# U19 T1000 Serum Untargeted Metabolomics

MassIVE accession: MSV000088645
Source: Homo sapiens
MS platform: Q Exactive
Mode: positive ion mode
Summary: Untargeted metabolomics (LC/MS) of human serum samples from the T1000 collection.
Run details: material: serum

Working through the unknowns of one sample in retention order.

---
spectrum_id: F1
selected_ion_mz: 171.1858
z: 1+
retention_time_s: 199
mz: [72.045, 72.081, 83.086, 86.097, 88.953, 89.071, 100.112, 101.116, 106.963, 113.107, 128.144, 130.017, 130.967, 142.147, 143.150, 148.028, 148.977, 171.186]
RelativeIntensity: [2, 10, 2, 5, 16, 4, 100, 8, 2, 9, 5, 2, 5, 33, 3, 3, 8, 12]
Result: C10H23N2+; most likely C10H22N2 as [M+H]+. No structure assigned.
Chance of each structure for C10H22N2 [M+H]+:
N,N,N',N'-tetraethylethene-1,2-diamine, CCN(C=CN(CC)CC)CC, p=0.17
other, p=0.83
Peak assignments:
m/z 171.186 C10H23N2+ precursor
m/z 128.144 C8H18N+
m/z 113.107 C6H13N2+
m/z 100.112 C6H14N+
m/z 86.097 C5H12N+
m/z 72.081 C4H10N+

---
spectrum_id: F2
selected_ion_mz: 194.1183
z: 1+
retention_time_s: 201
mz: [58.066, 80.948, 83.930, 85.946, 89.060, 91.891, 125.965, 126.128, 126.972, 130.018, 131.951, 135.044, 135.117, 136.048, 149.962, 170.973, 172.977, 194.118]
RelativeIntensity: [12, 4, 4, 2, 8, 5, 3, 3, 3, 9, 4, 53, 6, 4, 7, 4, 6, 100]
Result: Tentative composition C11H16NO2+.
Chance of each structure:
(3-carboxyphenyl)methyl-trimethylazanium, C[N+](C)(C)Cc1cccc(C(=O)O)c1 as [M]+, p=0.34
(4-carboxyphenyl)methyl-trimethylazanium, C[N+](C)(C)Cc1ccc(C(=O)O)cc1 as [M]+, p=0.12
1,3-Benzodioxolylbutanamine, CCC(N)Cc1ccc2c(c1)OCO2 as [M+H]+, p=0.05
other, p=0.49
Peak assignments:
m/z 194.118 C11H16NO2+ precursor
m/z 135.117 C10H15+
m/z 135.044 C8H7O2+
m/z 58.066 C3H8N+

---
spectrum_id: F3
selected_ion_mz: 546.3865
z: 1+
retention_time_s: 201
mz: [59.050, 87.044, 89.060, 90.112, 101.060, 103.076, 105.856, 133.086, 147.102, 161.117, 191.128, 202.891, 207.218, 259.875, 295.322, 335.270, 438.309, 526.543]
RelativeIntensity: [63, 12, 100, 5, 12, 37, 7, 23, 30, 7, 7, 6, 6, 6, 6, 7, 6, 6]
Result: Tentative composition C25H56NO11+.
Chance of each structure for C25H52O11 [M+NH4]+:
CCCCOCCOCCOCCOCCOCCOCCOCCOCCOCCOCCOC, p=0.24
other, p=0.76
Peak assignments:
m/z 191.128 C9H19O4+
m/z 161.117 C8H17O3+
m/z 147.102 C7H15O3+
m/z 133.086 C6H13O3+
m/z 103.076 C5H11O2+
m/z 101.060 C5H9O2+
m/z 89.060 C4H9O2+
m/z 87.044 C4H7O2+
m/z 59.050 C3H7O+

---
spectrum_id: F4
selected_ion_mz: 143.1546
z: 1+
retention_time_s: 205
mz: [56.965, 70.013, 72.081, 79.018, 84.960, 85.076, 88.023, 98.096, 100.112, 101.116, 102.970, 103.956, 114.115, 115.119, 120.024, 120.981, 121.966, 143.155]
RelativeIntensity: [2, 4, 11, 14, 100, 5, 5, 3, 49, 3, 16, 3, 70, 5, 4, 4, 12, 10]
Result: C8H19N2+; most likely C8H18N2 as [M+H]+. No structure assigned. Some main peaks are unassigned, so the spectrum may be mixed.

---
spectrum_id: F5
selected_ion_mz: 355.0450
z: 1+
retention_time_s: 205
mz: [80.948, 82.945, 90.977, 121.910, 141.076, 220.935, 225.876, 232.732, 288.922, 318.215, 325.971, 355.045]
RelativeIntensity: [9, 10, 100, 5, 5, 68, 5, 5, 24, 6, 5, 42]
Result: Likely inorganic or metal-containing ion.

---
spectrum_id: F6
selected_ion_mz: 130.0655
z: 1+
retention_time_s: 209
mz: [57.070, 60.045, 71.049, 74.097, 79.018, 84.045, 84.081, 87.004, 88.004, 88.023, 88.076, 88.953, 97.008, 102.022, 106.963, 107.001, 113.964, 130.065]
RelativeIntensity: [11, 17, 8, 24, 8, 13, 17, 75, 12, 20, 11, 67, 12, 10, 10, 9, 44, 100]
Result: Ion formula C9H8N+; adduct and structure open. May be an in-source fragment. Some main peaks are unassigned, so the spectrum may be mixed.

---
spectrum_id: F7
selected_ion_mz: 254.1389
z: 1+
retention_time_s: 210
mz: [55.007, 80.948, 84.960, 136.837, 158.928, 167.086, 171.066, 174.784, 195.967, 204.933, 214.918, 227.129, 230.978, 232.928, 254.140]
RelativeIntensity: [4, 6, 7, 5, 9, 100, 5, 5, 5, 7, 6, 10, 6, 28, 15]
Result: Ion formula C13H20NO4+; adduct and structure open. This scan alone may not settle the call.

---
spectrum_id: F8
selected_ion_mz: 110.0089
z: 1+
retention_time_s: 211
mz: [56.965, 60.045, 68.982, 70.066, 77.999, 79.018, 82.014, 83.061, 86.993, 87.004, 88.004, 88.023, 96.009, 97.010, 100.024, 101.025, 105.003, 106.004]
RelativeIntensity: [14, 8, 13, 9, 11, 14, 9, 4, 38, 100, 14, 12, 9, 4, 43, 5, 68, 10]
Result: Likely magnesium adduct ion: MgC3H4NO2+.
